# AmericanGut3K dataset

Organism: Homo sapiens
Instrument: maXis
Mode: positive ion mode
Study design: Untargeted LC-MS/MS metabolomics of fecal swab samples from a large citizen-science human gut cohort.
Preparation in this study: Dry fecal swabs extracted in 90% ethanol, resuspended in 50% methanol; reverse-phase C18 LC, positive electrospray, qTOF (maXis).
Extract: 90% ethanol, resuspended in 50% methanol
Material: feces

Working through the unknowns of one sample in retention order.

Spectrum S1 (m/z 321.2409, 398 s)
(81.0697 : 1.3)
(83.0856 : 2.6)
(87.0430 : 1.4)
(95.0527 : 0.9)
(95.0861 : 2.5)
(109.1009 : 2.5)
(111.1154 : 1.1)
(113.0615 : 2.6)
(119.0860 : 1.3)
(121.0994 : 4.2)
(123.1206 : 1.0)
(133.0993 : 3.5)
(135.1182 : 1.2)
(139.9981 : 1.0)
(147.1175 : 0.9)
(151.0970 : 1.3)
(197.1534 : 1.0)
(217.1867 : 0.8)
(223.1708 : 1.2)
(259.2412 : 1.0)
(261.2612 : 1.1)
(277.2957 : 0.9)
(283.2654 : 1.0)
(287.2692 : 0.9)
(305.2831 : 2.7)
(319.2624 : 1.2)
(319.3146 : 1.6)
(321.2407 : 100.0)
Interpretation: Tentative composition C20H33O3+. This scan alone may not settle the call.

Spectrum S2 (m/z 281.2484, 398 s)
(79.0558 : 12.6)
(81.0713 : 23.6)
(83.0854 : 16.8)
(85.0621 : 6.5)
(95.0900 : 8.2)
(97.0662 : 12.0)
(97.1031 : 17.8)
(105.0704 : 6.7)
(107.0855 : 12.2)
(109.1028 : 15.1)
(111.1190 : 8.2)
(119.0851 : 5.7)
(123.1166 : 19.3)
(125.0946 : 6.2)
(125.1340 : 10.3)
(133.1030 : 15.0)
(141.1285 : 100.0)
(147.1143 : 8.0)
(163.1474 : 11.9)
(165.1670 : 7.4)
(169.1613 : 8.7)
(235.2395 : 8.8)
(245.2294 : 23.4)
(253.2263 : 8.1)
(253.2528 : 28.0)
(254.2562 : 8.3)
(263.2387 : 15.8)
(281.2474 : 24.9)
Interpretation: Composition C18H33O2+; not identified further. This scan alone may not settle the call.

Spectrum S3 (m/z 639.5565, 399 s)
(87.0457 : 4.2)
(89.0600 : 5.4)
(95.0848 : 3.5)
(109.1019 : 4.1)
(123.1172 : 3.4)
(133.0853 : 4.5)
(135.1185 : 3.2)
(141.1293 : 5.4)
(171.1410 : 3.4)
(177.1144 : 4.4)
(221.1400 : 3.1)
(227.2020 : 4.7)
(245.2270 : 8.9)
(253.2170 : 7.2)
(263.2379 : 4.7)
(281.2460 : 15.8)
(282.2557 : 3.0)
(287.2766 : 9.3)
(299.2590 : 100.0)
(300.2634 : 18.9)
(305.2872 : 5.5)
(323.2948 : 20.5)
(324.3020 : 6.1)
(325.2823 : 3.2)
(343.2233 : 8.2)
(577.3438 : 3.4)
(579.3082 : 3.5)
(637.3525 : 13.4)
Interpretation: Tentative composition C39H75O6+. This scan alone may not settle the call. Estimated probability 0.71.
Peak assignments: 109.1019 = C8H13+; 245.2270 = C18H29+; 253.2170 = C16H29O2+; 263.2379 = C18H31O+; 281.2460 = C18H33O2+; 299.2590 = C18H35O3+; 323.2948 = C21H39O2+

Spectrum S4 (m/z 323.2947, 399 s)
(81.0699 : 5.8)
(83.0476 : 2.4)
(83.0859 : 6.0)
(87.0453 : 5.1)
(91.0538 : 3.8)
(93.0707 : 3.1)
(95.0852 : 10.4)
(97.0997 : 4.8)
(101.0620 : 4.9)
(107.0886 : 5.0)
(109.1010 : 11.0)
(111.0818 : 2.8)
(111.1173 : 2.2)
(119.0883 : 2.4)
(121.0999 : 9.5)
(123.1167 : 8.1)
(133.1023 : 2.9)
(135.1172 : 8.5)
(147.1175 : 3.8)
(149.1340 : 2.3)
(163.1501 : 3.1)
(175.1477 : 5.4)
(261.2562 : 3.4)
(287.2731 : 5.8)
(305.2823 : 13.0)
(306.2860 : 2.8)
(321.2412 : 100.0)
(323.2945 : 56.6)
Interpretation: Composition C21H39O2+; not identified further. This scan alone may not settle the call.

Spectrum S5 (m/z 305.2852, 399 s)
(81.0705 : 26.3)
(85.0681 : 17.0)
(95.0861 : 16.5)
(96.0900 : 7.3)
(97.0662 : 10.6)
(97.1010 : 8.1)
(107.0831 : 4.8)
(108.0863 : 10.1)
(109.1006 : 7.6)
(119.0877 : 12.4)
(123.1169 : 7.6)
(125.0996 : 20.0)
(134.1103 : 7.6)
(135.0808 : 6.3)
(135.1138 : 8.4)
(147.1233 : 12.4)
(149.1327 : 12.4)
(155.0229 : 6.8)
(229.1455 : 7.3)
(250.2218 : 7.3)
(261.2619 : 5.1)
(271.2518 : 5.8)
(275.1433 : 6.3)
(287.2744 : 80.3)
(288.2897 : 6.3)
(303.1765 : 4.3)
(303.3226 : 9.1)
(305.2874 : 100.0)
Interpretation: Mass differences fit H2O to 287.2744. Tentative formulas, best first: C21H37O+, score 0.84. Assuming C21H37O+: main product ions: 287.2744 C21H35+, 149.1327 C11H17+, 135.0808 C9H11O+, 123.1169 C9H15+, 109.1006 C8H13+, 97.1010 C7H13+, 95.0861 C7H11+, 81.0705 C6H9+. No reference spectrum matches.

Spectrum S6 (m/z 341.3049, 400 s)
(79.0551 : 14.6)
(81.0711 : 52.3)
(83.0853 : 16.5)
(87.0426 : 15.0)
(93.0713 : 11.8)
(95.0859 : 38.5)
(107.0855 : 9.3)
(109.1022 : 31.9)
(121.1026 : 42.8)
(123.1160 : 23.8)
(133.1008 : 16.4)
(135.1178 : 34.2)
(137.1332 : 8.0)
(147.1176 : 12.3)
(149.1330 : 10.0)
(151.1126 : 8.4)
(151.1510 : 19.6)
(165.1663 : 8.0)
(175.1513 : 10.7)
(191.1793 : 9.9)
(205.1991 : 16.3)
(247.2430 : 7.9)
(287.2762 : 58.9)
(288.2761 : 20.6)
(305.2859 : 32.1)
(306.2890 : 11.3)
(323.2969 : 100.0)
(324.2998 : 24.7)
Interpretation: Composition C21H41O3+; not identified further. This scan alone may not settle the call.

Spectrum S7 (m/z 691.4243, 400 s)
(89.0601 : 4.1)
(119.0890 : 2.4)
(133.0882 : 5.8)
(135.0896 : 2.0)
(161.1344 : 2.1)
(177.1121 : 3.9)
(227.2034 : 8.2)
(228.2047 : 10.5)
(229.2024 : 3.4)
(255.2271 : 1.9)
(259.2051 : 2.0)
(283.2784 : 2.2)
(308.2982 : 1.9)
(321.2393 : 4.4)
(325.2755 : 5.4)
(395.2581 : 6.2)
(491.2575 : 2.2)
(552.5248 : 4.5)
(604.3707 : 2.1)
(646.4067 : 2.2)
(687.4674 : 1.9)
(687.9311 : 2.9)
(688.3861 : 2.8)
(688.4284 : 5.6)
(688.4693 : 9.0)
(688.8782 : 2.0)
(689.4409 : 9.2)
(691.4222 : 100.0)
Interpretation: Tentative composition C33H64NaO13+. Another ion of the same compound would help confirm this.

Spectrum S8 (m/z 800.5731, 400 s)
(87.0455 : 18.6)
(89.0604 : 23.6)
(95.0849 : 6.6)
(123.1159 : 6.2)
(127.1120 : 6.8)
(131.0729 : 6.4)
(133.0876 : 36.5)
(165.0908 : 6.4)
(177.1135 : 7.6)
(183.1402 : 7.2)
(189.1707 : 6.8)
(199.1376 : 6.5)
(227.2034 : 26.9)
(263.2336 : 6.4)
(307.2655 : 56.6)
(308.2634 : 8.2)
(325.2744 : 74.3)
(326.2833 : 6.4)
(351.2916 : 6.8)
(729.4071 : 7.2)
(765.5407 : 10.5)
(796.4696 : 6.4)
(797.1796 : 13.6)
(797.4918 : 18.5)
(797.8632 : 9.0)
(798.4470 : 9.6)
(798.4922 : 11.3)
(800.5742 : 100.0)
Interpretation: Tentative composition C48H79O9+. The selected precursor is its M+1 isotope peak.

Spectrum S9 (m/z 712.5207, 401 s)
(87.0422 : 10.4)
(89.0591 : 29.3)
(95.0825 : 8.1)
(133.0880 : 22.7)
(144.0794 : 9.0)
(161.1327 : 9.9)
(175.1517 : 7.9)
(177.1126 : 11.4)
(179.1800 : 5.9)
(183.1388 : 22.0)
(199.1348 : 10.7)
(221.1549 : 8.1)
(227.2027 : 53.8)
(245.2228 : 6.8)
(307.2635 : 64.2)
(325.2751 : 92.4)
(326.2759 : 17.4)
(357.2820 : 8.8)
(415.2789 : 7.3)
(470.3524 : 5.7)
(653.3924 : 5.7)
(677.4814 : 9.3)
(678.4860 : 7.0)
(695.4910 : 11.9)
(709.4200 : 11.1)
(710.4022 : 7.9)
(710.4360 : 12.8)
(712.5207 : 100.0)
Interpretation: Tentative composition C36H74NO12+. Estimated probability 0.74.
Peak assignments: 89.0591 = C4H9O2+; 161.1327 = C12H17+; 179.1800 = C13H23+; 199.1348 = C14H17N+•; 307.2635 = C20H35O2+; 677.4814 = C36H69O11+ (H2O + NH3 lost); 695.4910 = C36H71O12+ (NH3 lost); 712.5207 = C36H74NO12+ (precursor)

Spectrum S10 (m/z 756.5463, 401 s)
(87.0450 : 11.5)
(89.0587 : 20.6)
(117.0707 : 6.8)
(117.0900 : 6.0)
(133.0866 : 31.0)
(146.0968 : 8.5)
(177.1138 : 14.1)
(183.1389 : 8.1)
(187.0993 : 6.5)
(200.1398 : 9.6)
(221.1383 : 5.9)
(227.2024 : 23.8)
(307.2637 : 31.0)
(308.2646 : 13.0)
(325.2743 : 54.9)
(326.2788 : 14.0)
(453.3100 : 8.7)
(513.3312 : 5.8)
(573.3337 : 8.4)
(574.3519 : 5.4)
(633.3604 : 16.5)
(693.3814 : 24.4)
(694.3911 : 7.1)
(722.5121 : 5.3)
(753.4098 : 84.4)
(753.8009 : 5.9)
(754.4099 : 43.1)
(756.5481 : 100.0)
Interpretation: Ion C38H78NO13+, likely [M+NH4]+ of C38H74O13; structure open.

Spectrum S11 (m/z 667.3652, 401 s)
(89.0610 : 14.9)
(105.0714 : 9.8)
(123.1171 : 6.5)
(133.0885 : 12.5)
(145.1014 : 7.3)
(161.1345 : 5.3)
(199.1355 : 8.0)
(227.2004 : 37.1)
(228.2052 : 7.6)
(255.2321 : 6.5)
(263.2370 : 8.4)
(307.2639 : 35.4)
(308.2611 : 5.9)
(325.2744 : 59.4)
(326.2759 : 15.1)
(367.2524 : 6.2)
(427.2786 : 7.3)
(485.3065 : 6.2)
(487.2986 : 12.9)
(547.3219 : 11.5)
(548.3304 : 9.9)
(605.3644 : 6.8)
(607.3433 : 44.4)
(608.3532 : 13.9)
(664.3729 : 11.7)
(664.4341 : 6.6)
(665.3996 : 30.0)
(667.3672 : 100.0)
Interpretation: Mass differences fit C2H4O2 to 607.3433, C6H12O6 to 487.2986. Fragments with one fitting formula: 145.1014 C11H13+, 123.1171 C9H15+. No confident formula. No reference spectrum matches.

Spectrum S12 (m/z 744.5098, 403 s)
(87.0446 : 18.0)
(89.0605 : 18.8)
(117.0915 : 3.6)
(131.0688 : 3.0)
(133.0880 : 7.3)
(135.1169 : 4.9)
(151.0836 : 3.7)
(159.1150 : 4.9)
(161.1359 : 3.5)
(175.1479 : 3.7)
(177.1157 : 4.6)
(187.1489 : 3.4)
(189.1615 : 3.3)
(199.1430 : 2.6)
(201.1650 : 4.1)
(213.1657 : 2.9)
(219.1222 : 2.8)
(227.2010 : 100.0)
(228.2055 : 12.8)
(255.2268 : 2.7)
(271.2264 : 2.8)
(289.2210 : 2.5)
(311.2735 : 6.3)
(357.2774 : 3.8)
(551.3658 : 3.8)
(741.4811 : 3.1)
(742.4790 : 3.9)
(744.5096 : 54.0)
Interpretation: [M+NH4]+ of C36H70O14; a weak lead is CCCCCCCCCCCC(=O)OCCOCCOCCOCCOCCOCCOCCOCCOCCOCCOCCOC(C)=O or something close to it. Likely class: Fatty Acyls. Estimated probability 0.67.
Chance of each structure for C36H70O14 [M+NH4]+: CCCCCCCCCCCC(=O)OCCOCCOCCOCCOCCOCCOCCOCCOCCOCCOCCOC(C)=O (0.67); none of these (0.33)
Peak assignments: 87.0446 = C4H7O2+; 89.0605 = C4H9O2+; 135.1169 = C10H15+; 227.2010 = C14H27O2+; 311.2735 = C23H35+; 744.5096 = C36H74NO14+ (precursor)

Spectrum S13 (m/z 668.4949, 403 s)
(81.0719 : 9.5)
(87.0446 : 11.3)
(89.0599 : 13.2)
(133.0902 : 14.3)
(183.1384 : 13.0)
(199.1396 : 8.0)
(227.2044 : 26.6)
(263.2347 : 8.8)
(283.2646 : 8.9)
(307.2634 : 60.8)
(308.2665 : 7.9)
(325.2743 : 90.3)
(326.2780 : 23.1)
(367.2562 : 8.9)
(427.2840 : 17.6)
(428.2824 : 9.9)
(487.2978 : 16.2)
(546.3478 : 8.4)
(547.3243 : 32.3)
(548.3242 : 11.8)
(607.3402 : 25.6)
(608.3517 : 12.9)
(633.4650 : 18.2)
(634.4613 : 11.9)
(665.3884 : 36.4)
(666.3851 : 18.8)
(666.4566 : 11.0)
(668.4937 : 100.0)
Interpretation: Tentative composition C34H70NO11+. This spectrum alone may not be enough to confirm it.

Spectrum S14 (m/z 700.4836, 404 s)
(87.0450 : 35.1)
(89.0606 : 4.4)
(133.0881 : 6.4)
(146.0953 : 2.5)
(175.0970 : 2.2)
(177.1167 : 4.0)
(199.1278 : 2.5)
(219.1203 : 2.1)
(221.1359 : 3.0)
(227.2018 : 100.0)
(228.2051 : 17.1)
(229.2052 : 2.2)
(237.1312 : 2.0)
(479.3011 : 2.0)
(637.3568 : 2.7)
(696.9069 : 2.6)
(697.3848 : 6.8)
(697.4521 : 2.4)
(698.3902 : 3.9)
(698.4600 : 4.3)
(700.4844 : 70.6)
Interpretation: Composition C34H70NO13+; not identified further. This scan alone may not settle the call.

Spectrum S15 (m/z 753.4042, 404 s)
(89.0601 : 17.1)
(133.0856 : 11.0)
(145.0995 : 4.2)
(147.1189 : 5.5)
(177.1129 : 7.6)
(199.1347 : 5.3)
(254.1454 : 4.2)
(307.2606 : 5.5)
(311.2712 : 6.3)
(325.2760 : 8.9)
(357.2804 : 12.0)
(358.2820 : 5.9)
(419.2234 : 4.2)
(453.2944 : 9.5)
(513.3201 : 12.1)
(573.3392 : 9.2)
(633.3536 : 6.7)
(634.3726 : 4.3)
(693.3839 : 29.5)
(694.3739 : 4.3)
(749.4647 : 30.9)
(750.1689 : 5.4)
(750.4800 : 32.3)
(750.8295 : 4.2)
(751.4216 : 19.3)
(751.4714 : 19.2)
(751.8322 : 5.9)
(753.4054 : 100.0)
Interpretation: Mass differences fit C2H4O2 to 693.3839, C6H12O6 to 573.3392. Fragments with one fitting formula: 89.0601 C4H9O2+. Possible markers: 89.0601 (polyethylene glycol unit). No confident formula. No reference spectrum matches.

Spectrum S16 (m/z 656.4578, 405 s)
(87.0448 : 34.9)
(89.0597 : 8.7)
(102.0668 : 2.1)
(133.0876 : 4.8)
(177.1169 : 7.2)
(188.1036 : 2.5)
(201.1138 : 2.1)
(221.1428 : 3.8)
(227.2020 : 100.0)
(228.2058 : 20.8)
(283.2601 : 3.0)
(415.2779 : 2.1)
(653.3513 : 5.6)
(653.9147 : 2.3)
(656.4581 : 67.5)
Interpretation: Composition C32H66NO12+; not identified further. This scan alone may not settle the call.

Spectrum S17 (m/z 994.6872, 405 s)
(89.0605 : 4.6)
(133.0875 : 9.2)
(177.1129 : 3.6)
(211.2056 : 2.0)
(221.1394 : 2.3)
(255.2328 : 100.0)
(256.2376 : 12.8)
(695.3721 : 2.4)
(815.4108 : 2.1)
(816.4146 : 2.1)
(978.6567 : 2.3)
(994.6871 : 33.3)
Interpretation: [M+NH4]+ of C48H96O19; a weak lead is CCCCCCCCCCCCCC(=O)OCCOCCOCCOCCOCCOCCOCCOCCOCCOCCOCCOCCOCCOCCOCCOCCOCCO or something close to it. Estimated probability 0.66.
Chance of each structure for C48H96O19 [M+NH4]+: CCCCCCCCCCCCCC(=O)OCCOCCOCCOCCOCCOCCOCCOCCOCCOCCOCCOCCOCCOCCOCCOCCOCCO (0.66); none of these (0.34)
Peak assignments: 89.0605 = C4H9O2+; 255.2328 = C16H31O2+; 994.6871 = C48H100NO19+ (precursor)

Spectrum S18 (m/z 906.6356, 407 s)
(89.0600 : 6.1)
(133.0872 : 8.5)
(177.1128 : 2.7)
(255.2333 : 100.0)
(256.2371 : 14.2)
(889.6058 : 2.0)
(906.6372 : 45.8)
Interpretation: Tentative composition C62H84NO4+. Another ion of the same compound would help confirm this.

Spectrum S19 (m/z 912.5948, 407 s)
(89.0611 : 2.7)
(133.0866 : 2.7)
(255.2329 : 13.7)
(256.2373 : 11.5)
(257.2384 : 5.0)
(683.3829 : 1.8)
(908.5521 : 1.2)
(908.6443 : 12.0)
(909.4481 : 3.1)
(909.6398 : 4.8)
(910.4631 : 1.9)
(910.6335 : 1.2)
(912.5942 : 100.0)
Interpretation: Tentative composition C49H87NO12P+. This scan alone may not settle the call.
